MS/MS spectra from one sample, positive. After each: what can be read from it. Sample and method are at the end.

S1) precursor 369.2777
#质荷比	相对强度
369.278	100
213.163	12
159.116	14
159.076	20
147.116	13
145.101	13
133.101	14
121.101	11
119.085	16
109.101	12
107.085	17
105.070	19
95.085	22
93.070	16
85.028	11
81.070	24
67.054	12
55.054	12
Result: C25H37O2+; most likely C25H40O4 as [M+H-2H2O]+. No structure assigned. Likely class: Steroids and steroid derivatives. Estimated probability 0.83. tR 176 s.
Assigned peaks: 369.278: C25H37O2+ precursor; 213.163: C16H21+; 159.116: C12H15+; 147.116: C11H15+; 145.101: C11H13+; 133.101: C10H13+; 121.101: C9H13+; 119.085: C9H11+; 109.101: C8H13+; 107.085: C8H11+; 105.070: C8H9+; 95.085: C7H11+; 93.070: C7H9+; 85.028: C4H5O2+; 81.070: C6H9+; 67.054: C5H7+; 55.054: C4H7+

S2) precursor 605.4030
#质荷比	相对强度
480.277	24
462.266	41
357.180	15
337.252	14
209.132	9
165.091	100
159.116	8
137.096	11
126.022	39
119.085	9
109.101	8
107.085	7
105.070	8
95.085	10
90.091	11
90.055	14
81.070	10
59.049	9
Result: By mass alone: 165.091 C10H13O2+, 159.116 C12H15+, 137.096 C9H13O+, 119.085 C9H11+, 109.101 C8H13+, 107.085 C8H11+, 105.070 C8H9+, 95.085 C7H11+, 90.091 C4H12NO+, 90.055 C3H8NO2+, 81.070 C6H9+, 59.049 C3H7O+. No formula scored well. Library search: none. tR 188 s.

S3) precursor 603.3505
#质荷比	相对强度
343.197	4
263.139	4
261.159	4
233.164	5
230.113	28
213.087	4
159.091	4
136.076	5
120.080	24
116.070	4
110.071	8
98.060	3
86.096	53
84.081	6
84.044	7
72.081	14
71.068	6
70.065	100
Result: By mass alone: 120.080 C8H10N+, 110.071 C5H8N3+, 86.096 C5H12N+, 84.081 C5H10N+, 84.044 C4H6NO+, 72.081 C4H10N+, 70.065 C4H8N+. Often a marker: 120.080 (phenylalanine immonium), 86.096 (leucine or isoleucine immonium), 70.065 (proline immonium); isomers are possible. No formula scored well. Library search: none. tR 142 s.

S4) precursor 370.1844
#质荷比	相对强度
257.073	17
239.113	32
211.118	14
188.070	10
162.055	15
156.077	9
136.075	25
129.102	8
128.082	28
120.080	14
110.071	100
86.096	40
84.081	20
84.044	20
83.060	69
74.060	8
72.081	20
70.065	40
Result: By mass alone: 156.077 C6H10N3O2+, 136.075 C8H10NO+, 129.102 C6H13N2O+, 128.082 C5H10N3O+, 120.080 C8H10N+, 110.071 C5H8N3+, 86.096 C5H12N+, 84.081 C5H10N+, 84.044 C4H6NO+, 83.060 C4H7N2+, 74.060 C3H8NO+, 72.081 C4H10N+, 70.065 C4H8N+. Often a marker: 136.075 (tyrosine immonium), 110.071 (histidine immonium), 86.096 (leucine or isoleucine immonium); isomers are possible. No formula scored well. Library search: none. tR 81 s.

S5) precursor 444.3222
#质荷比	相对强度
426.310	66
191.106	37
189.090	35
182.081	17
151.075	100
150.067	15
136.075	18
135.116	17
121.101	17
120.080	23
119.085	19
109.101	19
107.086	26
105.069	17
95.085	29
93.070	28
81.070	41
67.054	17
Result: By mass alone: 136.075 C8H10NO+, 135.116 C10H15+, 121.101 C9H13+, 120.080 C8H10N+, 119.085 C9H11+, 109.101 C8H13+, 107.086 C8H11+, 105.069 C8H9+, 95.085 C7H11+, 93.070 C7H9+, 81.070 C6H9+, 67.054 C5H7+. Often a marker: 136.075 (tyrosine immonium), 120.080 (phenylalanine immonium); isomers are possible. Formula candidates: C26H42N3O3+ 0.19. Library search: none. tR 213 s.

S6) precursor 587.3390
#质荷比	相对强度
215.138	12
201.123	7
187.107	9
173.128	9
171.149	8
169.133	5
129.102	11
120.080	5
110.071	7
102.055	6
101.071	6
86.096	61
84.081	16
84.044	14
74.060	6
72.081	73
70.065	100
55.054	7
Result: C26H47N6O9+; most likely C26H46N6O9 as [M+H]+. No structure assigned. Estimated probability 0.90. tR 135 s.
Assigned peaks: 215.138: C10H19N2O3+; 201.123: C9H17N2O3+; 187.107: C8H15N2O3+; 173.128: C8H17N2O2+; 171.149: C9H19N2O+; 169.133: C9H17N2O+; 129.102: C6H13N2O+; 120.080: C8H10N+; 110.071: C5H8N3+; 102.055: C4H8NO2+; 101.071: C4H9N2O+; 86.096: C5H12N+; 84.081: C5H10N+; 84.044: C4H6NO+; 74.060: C3H8NO+; 72.081: C4H10N+; 70.065: C4H8N+; 55.054: C4H7+

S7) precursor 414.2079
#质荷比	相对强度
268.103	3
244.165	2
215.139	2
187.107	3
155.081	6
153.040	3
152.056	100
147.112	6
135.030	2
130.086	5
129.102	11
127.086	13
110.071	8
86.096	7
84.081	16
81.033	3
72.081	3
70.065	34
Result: By mass alone: 155.081 C7H11N2O2+, 147.112 C6H15N2O2+, 129.102 C6H13N2O+, 127.086 C6H11N2O+, 110.071 C5H8N3+, 86.096 C5H12N+, 84.081 C5H10N+, 70.065 C4H8N+. Often a marker: 84.081 (lysine or pipecolate immonium), 70.065 (proline immonium); isomers are possible. No formula scored well. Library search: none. tR 30 s.

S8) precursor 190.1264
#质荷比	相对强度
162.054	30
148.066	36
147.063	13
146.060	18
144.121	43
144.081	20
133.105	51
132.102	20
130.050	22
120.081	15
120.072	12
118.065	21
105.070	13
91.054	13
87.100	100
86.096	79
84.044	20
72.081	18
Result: Composition C8H17N2O3+; not identified further. The selected precursor is its M+1 isotope peak. tR 91 s.

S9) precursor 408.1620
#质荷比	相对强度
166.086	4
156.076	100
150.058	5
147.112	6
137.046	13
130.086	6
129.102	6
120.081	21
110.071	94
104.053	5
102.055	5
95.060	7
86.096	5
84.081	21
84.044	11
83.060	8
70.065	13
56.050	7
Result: By mass alone: 156.076 C6H10N3O2+, 147.112 C6H15N2O2+, 137.046 C5H5N4O+, 130.086 C6H12NO2+, 129.102 C6H13N2O+, 120.081 C8H10N+, 110.071 C5H8N3+, 95.060 C5H7N2+, 84.081 C5H10N+, 84.044 C4H6NO+, 83.060 C4H7N2+, 70.065 C4H8N+, 56.050 C3H6N+. Often a marker: 120.081 (phenylalanine immonium), 110.071 (histidine immonium), 84.081 (lysine or pipecolate immonium); isomers are possible. No formula scored well. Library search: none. tR 30 s.

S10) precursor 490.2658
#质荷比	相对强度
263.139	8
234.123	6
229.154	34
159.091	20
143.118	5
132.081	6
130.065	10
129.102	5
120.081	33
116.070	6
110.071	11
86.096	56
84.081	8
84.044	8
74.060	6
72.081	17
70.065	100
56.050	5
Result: By mass alone: 159.091 C10H11N2+, 143.118 C7H15N2O+, 132.081 C9H10N+, 130.065 C9H8N+, 120.081 C8H10N+, 116.070 C5H10NO2+, 110.071 C5H8N3+, 86.096 C5H12N+, 84.081 C5H10N+, 84.044 C4H6NO+, 74.060 C3H8NO+, 72.081 C4H10N+, 70.065 C4H8N+. Often a marker: 159.091 (tryptophan immonium), 120.081 (phenylalanine immonium), 86.096 (leucine or isoleucine immonium); isomers are possible. No formula scored well. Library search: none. tR 143 s.

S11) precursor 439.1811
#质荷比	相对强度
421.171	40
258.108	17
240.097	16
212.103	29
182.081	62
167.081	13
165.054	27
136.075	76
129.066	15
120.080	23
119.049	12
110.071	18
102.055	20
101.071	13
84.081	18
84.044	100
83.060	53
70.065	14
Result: Tentatively Gln-Glu-Tyr, NC(=O)CCC(N)C(=O)NC(CCC(=O)O)C(=O)NC(Cc1ccc(O)cc1)C(=O)O or a related isomer (C19H26N4O8, [M+H]+). Estimated probability 0.52. tR 45 s.
Structure candidates for C19H26N4O8 [M+H]+, most likely first: Gln-Glu-Tyr, NC(=O)CCC(N)C(=O)NC(CCC(=O)O)C(=O)NC(Cc1ccc(O)cc1)C(=O)O, p=41%; Glu-Gln-Tyr, NC(=O)CCC(NC(=O)C(N)CCC(=O)O)C(=O)NC(Cc1ccc(O)cc1)C(=O)O, p=15%; none of these, p=44%
Assigned peaks: 421.171: C19H25N4O7+; 258.108: C10H16N3O5+; 240.097: C10H14N3O4+; 212.103: C9H14N3O3+; 182.081: C9H12NO3+; 167.081: C8H11N2O2+; 165.054: C9H9O3+; 136.075: C8H10NO+; 129.066: C5H9N2O2+; 120.080: C8H10N+; 119.049: C8H7O+; 110.071: C5H8N3+; 102.055: C4H8NO2+; 101.071: C4H9N2O+; 84.081: C5H10N+; 84.044: C4H6NO+; 83.060: C4H7N2+; 70.065: C4H8N+

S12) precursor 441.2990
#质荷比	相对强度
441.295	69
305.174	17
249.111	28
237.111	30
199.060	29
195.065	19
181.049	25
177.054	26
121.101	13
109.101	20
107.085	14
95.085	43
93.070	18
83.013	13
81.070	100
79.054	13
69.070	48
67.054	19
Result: Formula candidates: C28H41O4+ 0.88. Assuming C28H41O4+: fragments: 305.174 C18H25O4+, 249.111 C14H17O4+, 237.111 C13H17O4+, 195.065 C10H11O4+, 181.049 C9H9O4+, 177.054 C10H9O3+, 121.101 C9H13+, 109.101 C8H13+, 107.085 C8H11+, 95.085 C7H11+, 93.070 C7H9+, 83.013 C4H3O2+, 81.070 C6H9+, 79.054 C6H7+, 69.070 C5H9+, 67.054 C5H7+. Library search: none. tR 179 s.

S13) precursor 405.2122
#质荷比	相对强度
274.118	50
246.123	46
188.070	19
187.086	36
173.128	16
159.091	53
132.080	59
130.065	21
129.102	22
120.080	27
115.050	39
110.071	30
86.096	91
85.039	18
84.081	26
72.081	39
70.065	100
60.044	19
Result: C20H29N4O5+; most likely C20H28N4O5 as [M+H]+. No structure assigned. Estimated probability 0.98. tR 142 s.
Structure candidates for C20H28N4O5 [M+H]+, most likely first: CCC(C)C(NC(=O)C(Cc1c[nH]c2ccccc12)NC(=O)C(N)CO)C(=O)O, p=22%; CC(C)CC(NC(=O)C(Cc1c[nH]c2ccccc12)NC(=O)C(N)CO)C(=O)O, p=9%; none of these, p=69%
Assigned peaks: 274.118: C14H16N3O3+; 246.123: C13H16N3O2+; 188.070: C11H10NO2+; 187.086: C11H11N2O+; 173.128: C8H17N2O2+; 159.091: C10H11N2+; 132.080: C9H10N+; 130.065: C9H8N+; 129.102: C6H13N2O+; 120.080: C8H10N+; 115.050: C4H7N2O2+; 110.071: C5H8N3+; 86.096: C5H12N+; 85.039: C3H5N2O+; 84.081: C5H10N+; 72.081: C4H10N+; 70.065: C4H8N+; 60.044: C2H6NO+

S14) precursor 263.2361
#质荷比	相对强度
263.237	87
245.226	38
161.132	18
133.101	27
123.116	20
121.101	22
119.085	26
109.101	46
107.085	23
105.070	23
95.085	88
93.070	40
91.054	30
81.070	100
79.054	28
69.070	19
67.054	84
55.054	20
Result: Composition C18H31O+; not identified further. Estimated probability 1.00. tR 173 s.
Assigned peaks: 263.237: C18H31O+ precursor; 245.226: C18H29+; 161.132: C12H17+; 133.101: C10H13+; 123.116: C9H15+; 121.101: C9H13+; 119.085: C9H11+; 109.101: C8H13+; 107.085: C8H11+; 105.070: C8H9+; 95.085: C7H11+; 93.070: C7H9+; 91.054: C7H7+; 81.070: C6H9+; 79.054: C6H7+; 69.070: C5H9+; 67.054: C5H7+; 55.054: C4H7+

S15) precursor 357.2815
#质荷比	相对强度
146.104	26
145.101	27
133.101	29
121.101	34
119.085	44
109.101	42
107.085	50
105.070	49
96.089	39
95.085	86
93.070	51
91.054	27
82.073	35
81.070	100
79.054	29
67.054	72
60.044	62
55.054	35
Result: C20H38NO4+; most likely C20H37NO4 as [M+H]+. No structure assigned. The selected precursor is its M+1 isotope peak. Estimated probability 0.72. tR 168 s.

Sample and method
Organism or sample type: Mus musculus
Acquired on: Q Exactive
Treatment: Trypanosoma cruzi infection
Material: small intestine contents
Time: 12 days post infection
Method: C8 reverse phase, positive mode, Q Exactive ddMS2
Study: Mice GIMap Small-Intestine Positive
